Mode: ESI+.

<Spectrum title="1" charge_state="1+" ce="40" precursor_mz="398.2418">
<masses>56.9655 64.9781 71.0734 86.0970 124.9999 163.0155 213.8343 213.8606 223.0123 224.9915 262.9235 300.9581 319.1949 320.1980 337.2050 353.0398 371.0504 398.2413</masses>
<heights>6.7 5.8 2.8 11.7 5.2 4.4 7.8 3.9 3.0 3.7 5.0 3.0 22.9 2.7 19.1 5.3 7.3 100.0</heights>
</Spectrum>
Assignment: Low-mass fragments fit 86.0970 C5H12N+. The spectrum may be mixed. It comes off at 7.1 min.

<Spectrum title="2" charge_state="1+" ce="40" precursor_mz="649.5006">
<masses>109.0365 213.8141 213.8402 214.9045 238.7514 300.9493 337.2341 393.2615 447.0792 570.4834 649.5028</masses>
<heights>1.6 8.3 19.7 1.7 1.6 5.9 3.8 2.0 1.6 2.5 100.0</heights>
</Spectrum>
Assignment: Reads as inorganic or metal-containing ion. (p = 0.65). It comes off at 7.1 min.

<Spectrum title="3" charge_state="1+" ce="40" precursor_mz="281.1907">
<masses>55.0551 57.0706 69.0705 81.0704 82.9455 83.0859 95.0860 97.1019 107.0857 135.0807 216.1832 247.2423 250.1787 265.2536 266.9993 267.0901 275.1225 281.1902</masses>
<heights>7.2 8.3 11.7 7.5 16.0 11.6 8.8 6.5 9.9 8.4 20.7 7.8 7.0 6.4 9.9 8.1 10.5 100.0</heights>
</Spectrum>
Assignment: Low-mass fragments fit 135.0807 C9H11O+, 107.0857 C8H11+, 97.1019 C7H13+, 95.0860 C7H11+, 83.0859 C6H11+, 81.0704 C6H9+, 69.0705 C5H9+, 57.0706 C4H9+. The spectrum may be mixed. It comes off at 7.1 min.

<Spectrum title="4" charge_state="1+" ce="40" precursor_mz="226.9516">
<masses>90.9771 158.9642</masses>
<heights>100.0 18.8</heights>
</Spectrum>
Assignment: Probably not a sample metabolite as such: salt cluster ion, C3HO4F3Na3+. This scan alone may not settle the call. (p = 0.95). It comes off at 7.0 min.

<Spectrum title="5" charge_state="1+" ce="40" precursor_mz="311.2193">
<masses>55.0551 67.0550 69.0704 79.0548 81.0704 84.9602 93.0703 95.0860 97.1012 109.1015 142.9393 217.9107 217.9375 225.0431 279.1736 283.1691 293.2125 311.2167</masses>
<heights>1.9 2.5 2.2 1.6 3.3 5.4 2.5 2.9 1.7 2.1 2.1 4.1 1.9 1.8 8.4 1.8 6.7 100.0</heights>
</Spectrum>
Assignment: Low-mass fragments fit 109.1015 C8H13+, 97.1012 C7H13+, 95.0860 C7H11+, 93.0703 C7H9+, 81.0704 C6H9+, 79.0548 C6H7+, 69.0704 C5H9+, 67.0550 C5H7+. The spectrum may be mixed. It comes off at 7.0 min.

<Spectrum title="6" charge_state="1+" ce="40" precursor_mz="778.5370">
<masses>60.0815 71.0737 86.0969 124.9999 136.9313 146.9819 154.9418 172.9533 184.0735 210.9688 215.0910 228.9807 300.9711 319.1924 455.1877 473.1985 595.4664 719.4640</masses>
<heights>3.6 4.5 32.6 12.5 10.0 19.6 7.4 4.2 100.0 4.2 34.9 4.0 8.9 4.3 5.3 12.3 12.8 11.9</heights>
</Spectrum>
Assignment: C44H77NO8P+; most likely C44H76NO8P as [M+H]+. No structure assigned. Likely class: Glycerophospholipids. (p = 0.75). It comes off at 7.0 min.
Assigned peaks: 719.4640 C41H68O8P+ (C3H9N lost); 319.1924 C19H27O4+; 184.0735 C5H15NO4P+; 124.9999 C2H6O4P+; 86.0969 C5H12N+

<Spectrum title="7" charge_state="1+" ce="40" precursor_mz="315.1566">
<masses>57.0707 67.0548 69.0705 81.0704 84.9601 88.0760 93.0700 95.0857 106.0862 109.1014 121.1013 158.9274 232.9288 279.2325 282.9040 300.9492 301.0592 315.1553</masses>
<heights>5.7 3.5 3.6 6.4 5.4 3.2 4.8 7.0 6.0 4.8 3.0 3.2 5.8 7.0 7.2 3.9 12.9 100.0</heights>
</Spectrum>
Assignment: Low-mass fragments fit 121.1013 C9H13+, 109.1014 C8H13+, 106.0862 C4H12NO2+, 95.0857 C7H11+, 93.0700 C7H9+, 88.0760 C4H10NO+, 81.0704 C6H9+, 69.0705 C5H9+, 67.0548 C5H7+, 57.0707 C4H9+. The spectrum may be mixed. It comes off at 7.0 min.

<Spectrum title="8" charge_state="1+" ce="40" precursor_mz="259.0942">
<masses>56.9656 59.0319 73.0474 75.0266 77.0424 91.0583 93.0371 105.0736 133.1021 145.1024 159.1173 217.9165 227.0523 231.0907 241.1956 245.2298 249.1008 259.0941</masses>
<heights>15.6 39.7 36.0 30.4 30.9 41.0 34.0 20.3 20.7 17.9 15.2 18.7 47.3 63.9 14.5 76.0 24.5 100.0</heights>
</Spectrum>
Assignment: Tentative composition C13H16NaO4+. The call may need more than this one scan. Some main peaks are unassigned, so the spectrum may be mixed. The spectrum may be mixed. It comes off at 7.0 min.

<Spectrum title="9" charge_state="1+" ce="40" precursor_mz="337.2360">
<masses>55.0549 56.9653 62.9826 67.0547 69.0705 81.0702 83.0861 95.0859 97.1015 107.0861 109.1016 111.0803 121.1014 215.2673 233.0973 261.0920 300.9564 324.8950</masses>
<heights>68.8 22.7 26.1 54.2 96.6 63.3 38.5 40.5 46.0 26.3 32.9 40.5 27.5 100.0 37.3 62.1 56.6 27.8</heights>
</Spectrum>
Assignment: Tentative composition C20H33O4+. This scan alone may not settle the call. (p = 0.77). It comes off at 7.0 min.
Assigned peaks: 121.1014 C9H13+; 111.0803 C7H11O+; 109.1016 C8H13+; 107.0861 C8H11+; 97.1015 C7H13+; 95.0859 C7H11+; 83.0861 C6H11+; 81.0702 C6H9+; 69.0705 C5H9+; 67.0547 C5H7+; 55.0549 C4H7+

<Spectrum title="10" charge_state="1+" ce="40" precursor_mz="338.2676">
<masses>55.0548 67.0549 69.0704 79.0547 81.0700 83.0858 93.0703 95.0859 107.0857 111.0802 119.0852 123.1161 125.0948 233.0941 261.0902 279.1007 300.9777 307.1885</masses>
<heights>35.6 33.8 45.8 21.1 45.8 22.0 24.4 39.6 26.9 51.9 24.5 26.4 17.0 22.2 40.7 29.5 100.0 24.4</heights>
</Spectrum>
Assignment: Tentative composition C20H36NO3+. (p = 0.79). It comes off at 7.0 min.
Assigned peaks: 119.0852 C9H11+; 111.0802 C7H11O+; 107.0857 C8H11+; 95.0859 C7H11+; 93.0703 C7H9+; 83.0858 C6H11+; 81.0700 C6H9+; 79.0547 C6H7+; 69.0704 C5H9+; 67.0549 C5H7+; 55.0548 C4H7+

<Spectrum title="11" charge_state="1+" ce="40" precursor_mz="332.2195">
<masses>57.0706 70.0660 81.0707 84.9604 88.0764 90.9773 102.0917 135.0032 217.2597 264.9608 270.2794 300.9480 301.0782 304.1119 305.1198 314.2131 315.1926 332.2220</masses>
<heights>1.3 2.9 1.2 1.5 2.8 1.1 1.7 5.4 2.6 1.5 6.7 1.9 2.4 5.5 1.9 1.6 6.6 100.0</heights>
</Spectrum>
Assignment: Tentative composition C20H30NO3+. It comes off at 7.0 min.

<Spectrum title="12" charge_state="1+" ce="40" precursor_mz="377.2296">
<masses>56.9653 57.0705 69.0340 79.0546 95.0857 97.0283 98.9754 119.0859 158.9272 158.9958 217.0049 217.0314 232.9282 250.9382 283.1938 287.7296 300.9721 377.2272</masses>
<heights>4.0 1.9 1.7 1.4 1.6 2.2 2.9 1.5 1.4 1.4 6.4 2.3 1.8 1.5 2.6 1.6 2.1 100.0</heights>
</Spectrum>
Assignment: Low-mass fragments fit 119.0859 C9H11+, 95.0857 C7H11+, 79.0546 C6H7+, 69.0340 C4H5O+, 57.0705 C4H9+. It comes off at 7.0 min.

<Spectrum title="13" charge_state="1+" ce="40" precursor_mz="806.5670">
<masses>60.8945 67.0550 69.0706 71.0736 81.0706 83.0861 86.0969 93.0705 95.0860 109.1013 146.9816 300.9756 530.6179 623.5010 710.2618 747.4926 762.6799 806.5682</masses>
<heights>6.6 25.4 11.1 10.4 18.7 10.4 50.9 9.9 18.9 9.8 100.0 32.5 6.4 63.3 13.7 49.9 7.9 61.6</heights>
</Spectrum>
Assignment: C44H82NNaO8P+; most likely C44H82NO8P as [M+Na]+. No structure assigned. Likely class: Glycerophospholipids. (p = 0.80). It comes off at 7.0 min.
Assigned peaks: 806.5682 C44H82NNaO8P+ precursor; 747.4926 C41H73NaO8P+ (C3H9N lost); 146.9816 C2H5NaO4P+; 109.1013 C8H13+; 95.0860 C7H11+; 93.0705 C7H9+; 86.0969 C5H12N+; 83.0861 C6H11+; 81.0706 C6H9+; 69.0706 C5H9+; 67.0550 C5H7+

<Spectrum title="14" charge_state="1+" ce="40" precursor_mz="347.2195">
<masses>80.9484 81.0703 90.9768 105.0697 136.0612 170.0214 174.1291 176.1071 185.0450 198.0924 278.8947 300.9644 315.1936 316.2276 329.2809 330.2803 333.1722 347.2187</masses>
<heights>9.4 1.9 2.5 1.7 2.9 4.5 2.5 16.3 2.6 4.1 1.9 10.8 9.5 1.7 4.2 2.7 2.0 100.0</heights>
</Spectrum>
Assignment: Tentative composition C19H32NaO4+. This ion alone may not settle the call. The spectrum may be mixed. It comes off at 7.1 min.

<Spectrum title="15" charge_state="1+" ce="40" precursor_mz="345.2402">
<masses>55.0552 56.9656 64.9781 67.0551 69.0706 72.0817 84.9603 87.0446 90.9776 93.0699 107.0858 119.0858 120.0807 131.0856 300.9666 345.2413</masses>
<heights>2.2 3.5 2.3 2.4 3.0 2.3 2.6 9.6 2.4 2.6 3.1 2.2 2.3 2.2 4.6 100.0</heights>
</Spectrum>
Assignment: Low-mass fragments fit 131.0856 C10H11+, 120.0807 C8H10N+, 119.0858 C9H11+, 107.0858 C8H11+, 93.0699 C7H9+, 87.0446 C4H7O2+, 72.0817 C4H10N+, 69.0706 C5H9+. Commonly read as 120.0807 (phenylalanine immonium), though other structures fit. It comes off at 7.1 min.

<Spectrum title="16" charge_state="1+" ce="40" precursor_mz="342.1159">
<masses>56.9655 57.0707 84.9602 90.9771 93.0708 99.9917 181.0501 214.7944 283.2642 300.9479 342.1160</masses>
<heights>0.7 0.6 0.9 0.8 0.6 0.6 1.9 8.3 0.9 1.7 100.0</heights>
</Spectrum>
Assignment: Low-mass fragments fit 93.0708 C7H9+, 57.0707 C4H9+. It comes off at 7.1 min.

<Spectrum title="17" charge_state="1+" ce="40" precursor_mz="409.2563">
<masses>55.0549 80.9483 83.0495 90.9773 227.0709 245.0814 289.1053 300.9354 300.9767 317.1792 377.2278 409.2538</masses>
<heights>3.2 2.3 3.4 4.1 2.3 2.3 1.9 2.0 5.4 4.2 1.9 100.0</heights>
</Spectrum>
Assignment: Tentative composition C21H38NaO6+. This ion alone may not settle the call. The spectrum may be mixed. It comes off at 7.0 min.

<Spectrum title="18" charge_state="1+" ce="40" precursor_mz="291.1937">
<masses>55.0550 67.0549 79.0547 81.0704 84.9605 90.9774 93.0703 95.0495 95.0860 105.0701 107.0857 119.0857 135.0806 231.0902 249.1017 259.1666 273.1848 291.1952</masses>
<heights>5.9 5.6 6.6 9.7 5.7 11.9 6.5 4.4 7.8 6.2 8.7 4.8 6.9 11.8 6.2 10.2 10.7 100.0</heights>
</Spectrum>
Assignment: Neutral losses: H2O to 273.1848. Low-mass fragments fit 135.0806 C9H11O+, 119.0857 C9H11+, 107.0857 C8H11+, 105.0701 C8H9+, 95.0860 C7H11+, 95.0495 C6H7O+, 93.0703 C7H9+, 81.0704 C6H9+, 79.0547 C6H7+, 67.0549 C5H7+, 55.0550 C4H7+. The spectrum may be mixed. It comes off at 7.0 min.

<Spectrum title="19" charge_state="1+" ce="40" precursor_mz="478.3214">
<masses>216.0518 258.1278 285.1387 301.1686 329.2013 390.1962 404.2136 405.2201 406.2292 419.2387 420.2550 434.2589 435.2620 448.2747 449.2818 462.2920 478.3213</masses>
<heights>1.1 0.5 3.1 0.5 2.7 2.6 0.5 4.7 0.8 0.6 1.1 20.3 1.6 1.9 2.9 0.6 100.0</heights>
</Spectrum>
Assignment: Tentatively CCN=C1C=CC(=C(c2ccc(N(CC)CC)cc2)c2ccc(N(CC)CC)cc2)c2ccccc21 (C33H39N3, [M+H]+). Likely class: Benzene and substituted derivatives. (p = 0.53). It comes off at 7.0 min.
Ranked candidates: CCN=C1C=CC(=C(c2ccc(N(CC)CC)cc2)c2ccc(N(CC)CC)cc2)c2ccccc21 as [M+H]+ (0.53); cascade blue, CCNc1cc(C(=C2C=CC(=[N+](CC)CC)C=C2)c2ccc(N(CC)CC)cc2)cc2ccccc12 as [M]+ (0.08); CCN=C1C=C(c2ccc(N(CC)CC)cc2)C(=Cc2ccc(N(CC)CC)cc2)c2ccccc21 as [M+H]+ (0.06); something else (0.33)
Assigned peaks: 478.3213 C33H40N3+ precursor; 448.2747 C31H34N3+ (C2H6 lost); 434.2589 C30H32N3+ (C3H8 lost); 406.2292 C28H28N3+ (C5H12 lost); 329.2013 C23H25N2+; 285.1387 C20H17N2+

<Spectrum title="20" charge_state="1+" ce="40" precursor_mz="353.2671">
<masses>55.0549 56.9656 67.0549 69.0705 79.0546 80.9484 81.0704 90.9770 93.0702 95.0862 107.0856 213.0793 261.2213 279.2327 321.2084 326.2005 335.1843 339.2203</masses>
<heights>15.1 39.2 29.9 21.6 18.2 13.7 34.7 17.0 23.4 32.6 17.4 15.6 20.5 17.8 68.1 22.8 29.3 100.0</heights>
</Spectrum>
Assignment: Low-mass fragments fit 107.0856 C8H11+, 95.0862 C7H11+, 93.0702 C7H9+, 81.0704 C6H9+, 79.0546 C6H7+, 69.0705 C5H9+, 67.0549 C5H7+, 55.0549 C4H7+. The spectrum may be mixed. It comes off at 7.1 min.

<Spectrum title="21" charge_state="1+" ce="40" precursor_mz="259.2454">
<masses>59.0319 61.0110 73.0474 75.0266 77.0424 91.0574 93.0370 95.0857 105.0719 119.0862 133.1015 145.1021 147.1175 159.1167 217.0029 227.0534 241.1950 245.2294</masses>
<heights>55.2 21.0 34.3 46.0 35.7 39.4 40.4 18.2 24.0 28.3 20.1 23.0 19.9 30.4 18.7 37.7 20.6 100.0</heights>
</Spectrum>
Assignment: No confident match or formula. The spectrum may be mixed. It comes off at 7.1 min.

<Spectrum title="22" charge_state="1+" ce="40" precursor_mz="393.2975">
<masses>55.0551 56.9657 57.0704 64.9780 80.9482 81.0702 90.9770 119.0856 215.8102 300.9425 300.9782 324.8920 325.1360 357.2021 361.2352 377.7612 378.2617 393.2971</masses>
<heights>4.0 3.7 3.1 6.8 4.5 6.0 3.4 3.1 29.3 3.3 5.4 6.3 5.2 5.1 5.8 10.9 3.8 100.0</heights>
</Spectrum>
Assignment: Low-mass fragments fit 119.0856 C9H11+, 81.0702 C6H9+, 57.0704 C4H9+, 55.0551 C4H7+. The spectrum may be mixed. It comes off at 7.0 min.

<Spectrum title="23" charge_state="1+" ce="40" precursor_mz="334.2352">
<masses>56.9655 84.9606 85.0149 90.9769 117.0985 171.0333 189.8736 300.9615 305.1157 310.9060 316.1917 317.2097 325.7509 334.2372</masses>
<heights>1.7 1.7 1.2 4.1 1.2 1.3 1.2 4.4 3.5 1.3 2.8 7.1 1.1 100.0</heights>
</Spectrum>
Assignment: Tentative composition C18H33NNaO3+. This scan alone may not settle the call. The spectrum may be mixed. It comes off at 7.0 min.

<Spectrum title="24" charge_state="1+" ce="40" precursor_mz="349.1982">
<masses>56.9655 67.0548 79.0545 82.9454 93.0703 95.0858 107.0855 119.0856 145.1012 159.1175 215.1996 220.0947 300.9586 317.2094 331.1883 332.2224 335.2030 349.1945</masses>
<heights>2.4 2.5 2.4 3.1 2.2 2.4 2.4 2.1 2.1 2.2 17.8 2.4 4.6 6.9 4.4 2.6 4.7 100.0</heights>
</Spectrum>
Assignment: Low-mass fragments fit 159.1175 C12H15+, 145.1012 C11H13+, 119.0856 C9H11+, 107.0855 C8H11+, 95.0858 C7H11+, 93.0703 C7H9+, 79.0545 C6H7+, 67.0548 C5H7+. The spectrum may be mixed. It comes off at 7.0 min.

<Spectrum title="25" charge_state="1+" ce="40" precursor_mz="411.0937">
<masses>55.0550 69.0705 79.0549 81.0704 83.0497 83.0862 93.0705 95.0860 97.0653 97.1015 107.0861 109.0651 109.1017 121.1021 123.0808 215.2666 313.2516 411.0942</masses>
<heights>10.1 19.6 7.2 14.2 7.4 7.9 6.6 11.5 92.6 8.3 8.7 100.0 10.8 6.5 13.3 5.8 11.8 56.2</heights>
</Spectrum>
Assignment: Formula candidates: C19H15N4O7+ 0.34; C18H19O11+ 0.20. Low-mass fragments fit 123.0808 C8H11O+, 121.1021 C9H13+, 109.1017 C8H13+, 109.0651 C7H9O+, 107.0861 C8H11+, 97.1015 C7H13+, 97.0653 C6H9O+, 95.0860 C7H11+, 93.0705 C7H9+, 83.0862 C6H11+, 83.0497 C5H7O+, 81.0704 C6H9+, 79.0549 C6H7+, 69.0705 C5H9+, 55.0550 C4H7+. The spectrum may be mixed. It comes off at 7.1 min.

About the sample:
Organism or sample type: Triticum aestivum
Mass spectrometer: Thermo Q Exactive HF-X Orbitrap
Strain: Zhoumai 22
Material: grain
Extract: 80% methanol
Method: positive polarity, C18
This injection: chromatography: Reversed phase; Thermo Hypersil GOLD C18 (100 x 2.1mm, 1.9um); sample source: wheat grains
Data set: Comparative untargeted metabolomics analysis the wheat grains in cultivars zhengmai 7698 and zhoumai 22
